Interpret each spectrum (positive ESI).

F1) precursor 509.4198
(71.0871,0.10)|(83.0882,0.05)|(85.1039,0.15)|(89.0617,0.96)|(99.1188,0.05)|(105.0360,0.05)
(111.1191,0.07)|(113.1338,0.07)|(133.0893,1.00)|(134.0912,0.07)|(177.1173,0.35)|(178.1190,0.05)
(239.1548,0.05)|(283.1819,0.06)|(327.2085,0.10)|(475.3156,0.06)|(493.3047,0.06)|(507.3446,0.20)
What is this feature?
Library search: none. No formula scored well. By mass alone: 113.1338 C8H17+, 89.0617 C4H9O2+, 71.0871 C5H11+. Possible markers: 89.0617 (polyethylene glycol unit). Retention time: 442 s.

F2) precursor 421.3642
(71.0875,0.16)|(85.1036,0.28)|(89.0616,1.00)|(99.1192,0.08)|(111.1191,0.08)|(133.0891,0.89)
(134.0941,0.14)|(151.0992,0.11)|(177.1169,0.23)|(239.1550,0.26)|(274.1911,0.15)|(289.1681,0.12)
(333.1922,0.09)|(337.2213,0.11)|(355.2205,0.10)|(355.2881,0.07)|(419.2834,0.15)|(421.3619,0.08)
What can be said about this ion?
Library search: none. Formula candidates: C22H49N2O5+, score 0.08. By mass alone: 89.0616 C4H9O2+, 71.0875 C5H11+. Possible markers: 89.0616 (polyethylene glycol unit). Retention time: 444 s.

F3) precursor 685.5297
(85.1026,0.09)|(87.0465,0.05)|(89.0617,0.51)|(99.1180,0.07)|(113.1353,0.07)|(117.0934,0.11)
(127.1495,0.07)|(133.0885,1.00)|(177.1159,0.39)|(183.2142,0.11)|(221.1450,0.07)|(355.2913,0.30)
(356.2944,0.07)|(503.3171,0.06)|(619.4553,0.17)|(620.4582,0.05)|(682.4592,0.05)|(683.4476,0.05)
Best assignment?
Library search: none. No formula scored well. By mass alone: 127.1495 C9H19+, 99.1180 C7H15+, 89.0617 C4H9O2+, 85.1026 C6H13+. Possible markers: 89.0617 (polyethylene glycol unit). Retention time: 447 s.

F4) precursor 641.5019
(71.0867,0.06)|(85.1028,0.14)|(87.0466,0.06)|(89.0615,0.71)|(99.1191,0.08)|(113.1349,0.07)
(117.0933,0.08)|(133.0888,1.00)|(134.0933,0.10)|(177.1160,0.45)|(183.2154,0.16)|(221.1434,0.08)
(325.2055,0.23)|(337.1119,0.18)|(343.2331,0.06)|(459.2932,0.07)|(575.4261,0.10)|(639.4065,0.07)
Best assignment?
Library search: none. No formula scored well. By mass alone: 89.0615 C4H9O2+, 85.1028 C6H13+, 71.0867 C5H11+. Possible markers: 89.0615 (polyethylene glycol unit). Retention time: 447 s.

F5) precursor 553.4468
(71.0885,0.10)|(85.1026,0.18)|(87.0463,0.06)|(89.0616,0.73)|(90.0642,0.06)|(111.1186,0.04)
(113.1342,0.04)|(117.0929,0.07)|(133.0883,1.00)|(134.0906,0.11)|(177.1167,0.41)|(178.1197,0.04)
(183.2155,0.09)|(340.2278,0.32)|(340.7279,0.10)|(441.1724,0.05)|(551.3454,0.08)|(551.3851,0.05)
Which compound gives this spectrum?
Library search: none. No formula scored well. By mass alone: 117.0929 C6H13O2+, 89.0616 C4H9O2+, 85.1026 C6H13+. Possible markers: 89.0616 (polyethylene glycol unit). Retention time: 450 s.

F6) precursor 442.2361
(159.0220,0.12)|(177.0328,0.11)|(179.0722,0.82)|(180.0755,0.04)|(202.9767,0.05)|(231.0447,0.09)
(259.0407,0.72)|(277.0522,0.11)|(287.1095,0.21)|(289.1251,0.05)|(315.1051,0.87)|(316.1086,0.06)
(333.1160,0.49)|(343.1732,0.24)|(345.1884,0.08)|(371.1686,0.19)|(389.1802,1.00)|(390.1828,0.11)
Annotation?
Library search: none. Formula candidates: C29H32NO3+, score 0.12. Retention time: 452 s.

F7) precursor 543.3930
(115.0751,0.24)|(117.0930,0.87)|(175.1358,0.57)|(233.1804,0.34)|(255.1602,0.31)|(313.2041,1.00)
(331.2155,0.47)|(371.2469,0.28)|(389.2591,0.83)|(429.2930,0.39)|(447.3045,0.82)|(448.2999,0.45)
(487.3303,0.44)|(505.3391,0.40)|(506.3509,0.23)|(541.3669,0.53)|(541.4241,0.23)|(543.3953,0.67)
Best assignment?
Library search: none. No formula scored well. Losses from the precursor: C4H8 to 487.3303. By mass alone: 117.0930 C6H13O2+. Retention time: 477 s.

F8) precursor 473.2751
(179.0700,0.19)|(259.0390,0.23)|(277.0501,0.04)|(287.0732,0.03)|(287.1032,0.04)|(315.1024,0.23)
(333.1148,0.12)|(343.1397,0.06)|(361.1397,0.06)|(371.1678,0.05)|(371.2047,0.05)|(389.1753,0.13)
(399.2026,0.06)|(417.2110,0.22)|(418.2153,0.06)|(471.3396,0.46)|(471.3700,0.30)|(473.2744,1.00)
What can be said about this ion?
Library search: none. No formula scored well. Losses from the precursor: C4H8 to 417.2110. Retention time: 487 s.

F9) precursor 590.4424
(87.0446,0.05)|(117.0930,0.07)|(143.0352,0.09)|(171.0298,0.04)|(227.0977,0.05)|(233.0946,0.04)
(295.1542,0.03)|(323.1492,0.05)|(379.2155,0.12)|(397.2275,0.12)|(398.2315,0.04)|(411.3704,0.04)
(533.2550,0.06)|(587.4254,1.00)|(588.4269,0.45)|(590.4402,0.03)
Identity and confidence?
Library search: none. Formula candidates: C32H64NO6S+, score 0.17. By mass alone: 117.0930 C6H13O2+. Retention time: 504 s.

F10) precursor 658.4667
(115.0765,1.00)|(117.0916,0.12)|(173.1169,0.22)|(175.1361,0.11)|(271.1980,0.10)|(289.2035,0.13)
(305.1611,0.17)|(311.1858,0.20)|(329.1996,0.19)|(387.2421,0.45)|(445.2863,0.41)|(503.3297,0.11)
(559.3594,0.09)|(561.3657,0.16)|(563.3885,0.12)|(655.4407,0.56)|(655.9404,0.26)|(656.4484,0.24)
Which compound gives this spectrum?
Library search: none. Formula candidates: C39H64NO7+, score 0.16. Retention time: 538 s.

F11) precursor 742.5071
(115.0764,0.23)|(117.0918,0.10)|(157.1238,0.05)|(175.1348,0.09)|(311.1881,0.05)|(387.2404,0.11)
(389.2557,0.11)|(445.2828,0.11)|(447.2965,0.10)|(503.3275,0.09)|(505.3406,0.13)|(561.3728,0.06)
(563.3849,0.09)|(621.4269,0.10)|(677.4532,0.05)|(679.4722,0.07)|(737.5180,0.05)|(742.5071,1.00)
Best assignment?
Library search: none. Formula candidates: C40H73NO9P+, score 0.25. Retention time: 572 s.

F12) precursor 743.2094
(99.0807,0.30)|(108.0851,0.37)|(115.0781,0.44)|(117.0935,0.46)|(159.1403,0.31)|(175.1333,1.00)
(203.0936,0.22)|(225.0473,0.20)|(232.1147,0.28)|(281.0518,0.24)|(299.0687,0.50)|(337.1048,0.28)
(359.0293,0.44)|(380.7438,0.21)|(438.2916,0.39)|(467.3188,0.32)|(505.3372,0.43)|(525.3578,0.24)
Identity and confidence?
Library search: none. No formula scored well. Retention time: 638 s.

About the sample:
MS platform: maXis
Study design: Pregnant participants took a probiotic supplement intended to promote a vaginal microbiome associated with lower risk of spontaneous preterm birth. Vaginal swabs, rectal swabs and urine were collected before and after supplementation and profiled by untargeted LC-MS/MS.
Run type: blank
Method: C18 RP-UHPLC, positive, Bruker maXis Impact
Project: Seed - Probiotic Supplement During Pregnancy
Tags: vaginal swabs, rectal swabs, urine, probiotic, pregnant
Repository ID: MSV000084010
